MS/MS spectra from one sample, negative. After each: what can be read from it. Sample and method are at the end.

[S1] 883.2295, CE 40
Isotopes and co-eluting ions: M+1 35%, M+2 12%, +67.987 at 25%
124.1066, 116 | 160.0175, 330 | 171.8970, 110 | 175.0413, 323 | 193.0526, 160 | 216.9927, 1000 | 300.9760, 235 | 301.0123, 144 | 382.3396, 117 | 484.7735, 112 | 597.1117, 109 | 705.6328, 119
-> Composition C40H44NaO21-; not identified further. Another ion of the same compound would help confirm this. Retention 350 s.

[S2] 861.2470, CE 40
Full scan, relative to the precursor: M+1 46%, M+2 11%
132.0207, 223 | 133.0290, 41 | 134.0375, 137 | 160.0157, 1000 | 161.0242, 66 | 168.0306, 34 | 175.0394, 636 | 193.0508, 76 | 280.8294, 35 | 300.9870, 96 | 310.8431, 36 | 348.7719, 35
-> Tentatively COc1cc(C=CC(=O)OCC2OC(COC(C)=O)(OC3OC(COC(C)=O)C(OC(C)=O)C(OC(C)=O)C3O)C(OC(=O)C=Cc3ccc(O)c(OC)c3)C2O)ccc1O or a related isomer (C40H46O21, [M-H]-). Retention 350 s.
Fragment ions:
m/z 133.0290 C8H5O2-
m/z 161.0242 C9H5O3-
m/z 175.0394 C10H7O3-
m/z 300.9870 C3H9O16-

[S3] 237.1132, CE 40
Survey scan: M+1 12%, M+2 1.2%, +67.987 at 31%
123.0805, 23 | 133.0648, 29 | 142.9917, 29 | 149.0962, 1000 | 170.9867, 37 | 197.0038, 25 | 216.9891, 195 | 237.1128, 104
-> Formula candidates: C13H17O4-, score 0.77. The first would be C13H18O4 as [M-H]-. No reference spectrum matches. Retention 349 s.

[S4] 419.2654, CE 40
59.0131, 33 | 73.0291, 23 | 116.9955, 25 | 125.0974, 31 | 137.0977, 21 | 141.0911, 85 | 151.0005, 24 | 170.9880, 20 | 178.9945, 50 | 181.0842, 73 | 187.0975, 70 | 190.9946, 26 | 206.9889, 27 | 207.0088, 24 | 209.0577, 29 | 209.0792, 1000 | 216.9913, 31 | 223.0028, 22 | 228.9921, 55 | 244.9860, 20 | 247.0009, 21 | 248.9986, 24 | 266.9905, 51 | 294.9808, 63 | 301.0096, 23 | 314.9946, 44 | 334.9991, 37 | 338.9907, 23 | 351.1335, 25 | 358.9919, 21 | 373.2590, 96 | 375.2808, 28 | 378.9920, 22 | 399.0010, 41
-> Best ion formula, uncertain: C21H39O8-. Another ion of the same compound would help confirm this. Much of the strong signal is not assigned to this ion. The spectrum may be mixed. Retention 350 s.

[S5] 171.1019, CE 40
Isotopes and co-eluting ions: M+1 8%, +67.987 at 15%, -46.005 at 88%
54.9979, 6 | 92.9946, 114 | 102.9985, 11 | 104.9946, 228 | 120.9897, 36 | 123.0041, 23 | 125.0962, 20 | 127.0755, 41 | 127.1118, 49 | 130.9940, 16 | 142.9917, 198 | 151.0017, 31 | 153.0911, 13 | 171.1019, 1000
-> Best ion formula, uncertain: C9H15O3-. May be an in-source fragment. Retention 350 s.

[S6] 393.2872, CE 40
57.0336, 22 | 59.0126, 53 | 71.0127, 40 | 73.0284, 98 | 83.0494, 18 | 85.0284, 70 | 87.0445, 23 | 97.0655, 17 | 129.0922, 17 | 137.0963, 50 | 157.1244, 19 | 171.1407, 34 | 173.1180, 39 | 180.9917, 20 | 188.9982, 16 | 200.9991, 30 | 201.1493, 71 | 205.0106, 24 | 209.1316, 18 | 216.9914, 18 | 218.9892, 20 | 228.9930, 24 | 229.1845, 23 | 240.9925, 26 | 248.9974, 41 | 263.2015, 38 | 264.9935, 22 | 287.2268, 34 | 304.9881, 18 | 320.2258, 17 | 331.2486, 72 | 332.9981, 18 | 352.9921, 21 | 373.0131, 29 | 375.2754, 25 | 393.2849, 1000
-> Formula: undetermined. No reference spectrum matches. The spectrum may be mixed. Retention 351 s.

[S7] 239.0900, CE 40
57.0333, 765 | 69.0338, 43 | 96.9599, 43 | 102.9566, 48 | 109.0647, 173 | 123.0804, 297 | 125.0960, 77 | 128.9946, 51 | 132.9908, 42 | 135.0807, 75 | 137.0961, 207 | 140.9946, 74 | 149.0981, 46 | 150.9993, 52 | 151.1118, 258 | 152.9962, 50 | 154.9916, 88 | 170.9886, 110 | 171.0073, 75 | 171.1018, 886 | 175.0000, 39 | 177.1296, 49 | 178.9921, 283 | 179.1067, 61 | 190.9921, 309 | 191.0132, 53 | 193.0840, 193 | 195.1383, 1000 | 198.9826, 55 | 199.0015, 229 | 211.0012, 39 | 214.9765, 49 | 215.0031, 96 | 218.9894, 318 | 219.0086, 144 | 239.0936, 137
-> Best ion formula, uncertain: C10H16NaO5-. Another ion of the same compound would help confirm this. The spectrum may be mixed. Retention 351 s.
Fragment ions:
m/z 57.0333 C3H5O- (C7H11NaO4 lost)
m/z 69.0338 C4H5O- (C6H11NaO4 lost)
m/z 109.0647 C7H9O- (C3H7NaO4 lost)
m/z 123.0804 C8H11O- (C2H5NaO4 lost)
m/z 125.0960 C8H13O- (C2H3NaO4 lost)
m/z 135.0807 C9H11O- (CH5NaO4 lost)
m/z 137.0961 C9H13O- (CH3NaO4 lost)
m/z 150.9993 C5H4NaO4- (C5H12O lost)
m/z 171.1018 C9H15O3- (CHNaO2 lost)
m/z 193.0840 C9H14NaO3- (CH2O2 lost)

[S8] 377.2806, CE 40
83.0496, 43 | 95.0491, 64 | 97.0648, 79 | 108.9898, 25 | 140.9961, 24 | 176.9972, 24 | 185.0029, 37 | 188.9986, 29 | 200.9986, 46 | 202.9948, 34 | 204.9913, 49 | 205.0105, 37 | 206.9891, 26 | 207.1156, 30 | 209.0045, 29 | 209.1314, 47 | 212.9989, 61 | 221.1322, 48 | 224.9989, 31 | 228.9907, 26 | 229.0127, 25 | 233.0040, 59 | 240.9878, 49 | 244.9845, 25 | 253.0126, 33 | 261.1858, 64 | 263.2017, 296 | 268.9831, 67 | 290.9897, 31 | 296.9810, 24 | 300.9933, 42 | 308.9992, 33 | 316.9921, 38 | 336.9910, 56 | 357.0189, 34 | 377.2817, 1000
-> Formula: undetermined. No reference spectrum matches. The spectrum may be mixed. Retention 351 s.

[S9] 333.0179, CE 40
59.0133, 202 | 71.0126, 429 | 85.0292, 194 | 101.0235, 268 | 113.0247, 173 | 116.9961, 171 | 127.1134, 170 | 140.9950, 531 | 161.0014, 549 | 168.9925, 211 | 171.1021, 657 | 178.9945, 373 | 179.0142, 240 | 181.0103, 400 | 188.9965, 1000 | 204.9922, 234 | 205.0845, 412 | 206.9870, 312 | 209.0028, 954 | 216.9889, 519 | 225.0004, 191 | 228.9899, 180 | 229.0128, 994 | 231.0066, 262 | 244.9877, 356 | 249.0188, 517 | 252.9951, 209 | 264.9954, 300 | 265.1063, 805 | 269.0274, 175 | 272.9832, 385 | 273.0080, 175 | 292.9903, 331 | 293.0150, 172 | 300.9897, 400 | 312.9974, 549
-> Likely cobalt adduct ion: CoC7H18N2O7S-. The spectrum may be mixed. Retention 350 s.

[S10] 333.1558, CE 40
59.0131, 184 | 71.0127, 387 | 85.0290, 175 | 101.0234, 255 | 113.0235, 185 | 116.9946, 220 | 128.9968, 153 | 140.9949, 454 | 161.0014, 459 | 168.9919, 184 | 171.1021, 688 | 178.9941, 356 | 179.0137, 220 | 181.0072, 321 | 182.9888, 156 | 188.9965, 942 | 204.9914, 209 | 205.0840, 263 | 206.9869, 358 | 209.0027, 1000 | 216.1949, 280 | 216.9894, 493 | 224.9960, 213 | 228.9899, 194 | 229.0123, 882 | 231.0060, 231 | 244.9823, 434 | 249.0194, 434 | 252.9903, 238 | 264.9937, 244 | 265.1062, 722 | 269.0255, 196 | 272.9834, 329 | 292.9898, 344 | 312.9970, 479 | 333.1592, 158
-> Best ion formula, uncertain: C15H25O8-. May be an in-source fragment. Much of the strong signal is not assigned to this ion. The spectrum may be mixed. Retention 350 s.

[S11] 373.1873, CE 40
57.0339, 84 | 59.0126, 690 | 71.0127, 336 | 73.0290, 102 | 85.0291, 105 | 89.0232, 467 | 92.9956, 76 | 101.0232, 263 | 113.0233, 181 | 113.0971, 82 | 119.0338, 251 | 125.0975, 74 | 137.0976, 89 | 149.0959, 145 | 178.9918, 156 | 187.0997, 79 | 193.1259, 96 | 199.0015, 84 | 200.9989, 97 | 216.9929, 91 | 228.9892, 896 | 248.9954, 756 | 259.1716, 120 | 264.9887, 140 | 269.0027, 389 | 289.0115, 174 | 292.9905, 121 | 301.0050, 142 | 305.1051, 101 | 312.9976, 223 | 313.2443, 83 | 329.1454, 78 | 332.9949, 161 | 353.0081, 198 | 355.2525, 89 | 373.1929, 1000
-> Formula: undetermined. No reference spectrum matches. The spectrum may be mixed. Retention 352 s.

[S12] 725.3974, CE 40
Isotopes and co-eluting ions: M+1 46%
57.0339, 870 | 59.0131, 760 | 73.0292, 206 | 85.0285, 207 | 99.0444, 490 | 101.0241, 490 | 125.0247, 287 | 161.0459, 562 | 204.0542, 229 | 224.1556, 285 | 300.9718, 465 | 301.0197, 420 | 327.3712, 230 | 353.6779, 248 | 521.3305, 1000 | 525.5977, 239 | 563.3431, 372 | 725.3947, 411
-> Formula: undetermined. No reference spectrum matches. Retention 352 s.

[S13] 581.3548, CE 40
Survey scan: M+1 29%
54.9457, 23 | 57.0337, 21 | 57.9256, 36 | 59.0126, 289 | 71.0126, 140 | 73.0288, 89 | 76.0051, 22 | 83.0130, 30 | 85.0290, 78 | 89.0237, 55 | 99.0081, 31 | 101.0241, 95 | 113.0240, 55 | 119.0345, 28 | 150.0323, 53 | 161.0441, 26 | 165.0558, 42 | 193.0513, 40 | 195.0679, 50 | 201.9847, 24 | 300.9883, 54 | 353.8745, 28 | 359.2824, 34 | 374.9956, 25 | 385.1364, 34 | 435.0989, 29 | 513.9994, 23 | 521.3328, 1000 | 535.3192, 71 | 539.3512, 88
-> Best ion formula, uncertain: C28H53O12-. Another ion of the same compound would help confirm this. Retention 351 s.

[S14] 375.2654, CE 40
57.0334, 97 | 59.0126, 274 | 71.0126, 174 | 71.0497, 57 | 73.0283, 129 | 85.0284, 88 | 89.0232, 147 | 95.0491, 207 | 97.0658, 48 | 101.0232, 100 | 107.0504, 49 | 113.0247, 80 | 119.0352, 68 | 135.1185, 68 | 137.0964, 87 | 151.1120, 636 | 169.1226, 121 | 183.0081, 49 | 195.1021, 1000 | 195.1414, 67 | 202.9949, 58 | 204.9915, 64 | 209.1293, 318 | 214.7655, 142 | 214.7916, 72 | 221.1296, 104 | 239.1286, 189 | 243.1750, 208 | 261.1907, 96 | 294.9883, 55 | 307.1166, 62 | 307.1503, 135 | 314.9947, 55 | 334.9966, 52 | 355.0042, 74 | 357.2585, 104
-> Formula: undetermined. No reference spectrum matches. The spectrum may be mixed. Retention 349 s.

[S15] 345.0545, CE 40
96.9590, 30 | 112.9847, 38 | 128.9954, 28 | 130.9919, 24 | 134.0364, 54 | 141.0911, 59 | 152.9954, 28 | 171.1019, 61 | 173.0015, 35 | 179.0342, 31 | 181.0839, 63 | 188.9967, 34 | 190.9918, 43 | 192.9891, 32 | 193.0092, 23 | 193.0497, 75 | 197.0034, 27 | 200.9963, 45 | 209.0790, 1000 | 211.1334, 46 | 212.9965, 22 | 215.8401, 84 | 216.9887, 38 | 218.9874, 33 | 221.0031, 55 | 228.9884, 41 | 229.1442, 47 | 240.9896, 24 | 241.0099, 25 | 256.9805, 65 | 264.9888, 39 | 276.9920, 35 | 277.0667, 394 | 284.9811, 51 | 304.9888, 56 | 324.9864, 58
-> Formula: undetermined. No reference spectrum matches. The spectrum may be mixed. Retention 350 s.

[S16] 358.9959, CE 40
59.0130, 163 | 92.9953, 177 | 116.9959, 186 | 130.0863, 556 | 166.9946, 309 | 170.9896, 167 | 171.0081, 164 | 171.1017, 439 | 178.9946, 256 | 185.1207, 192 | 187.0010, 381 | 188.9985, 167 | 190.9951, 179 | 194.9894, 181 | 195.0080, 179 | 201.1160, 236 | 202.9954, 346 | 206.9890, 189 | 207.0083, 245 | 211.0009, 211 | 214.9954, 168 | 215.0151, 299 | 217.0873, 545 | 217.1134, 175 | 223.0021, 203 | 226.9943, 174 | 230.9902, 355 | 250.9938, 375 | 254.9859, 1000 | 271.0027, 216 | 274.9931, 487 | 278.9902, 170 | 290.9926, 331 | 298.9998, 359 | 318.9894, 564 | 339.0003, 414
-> Formula: undetermined. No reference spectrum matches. The spectrum may be mixed. Retention 349 s.

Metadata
Sample origin: Triticum aestivum
Mass spectrometer: Thermo Q Exactive HF-X Orbitrap
Study design: Two high-quality wheat cultivars with different processing quality were compared by untargeted metabolomics of mature grains. The design compares cultivar ZM7698 with ZM22 (the control), with six replicates each, in positive and negative ionisation modes.
Strain: Zhoumai 22
Extract: 80% methanol
Material: grain
Method: negative polarity, C18
This injection: cultivar: ZM22
Project: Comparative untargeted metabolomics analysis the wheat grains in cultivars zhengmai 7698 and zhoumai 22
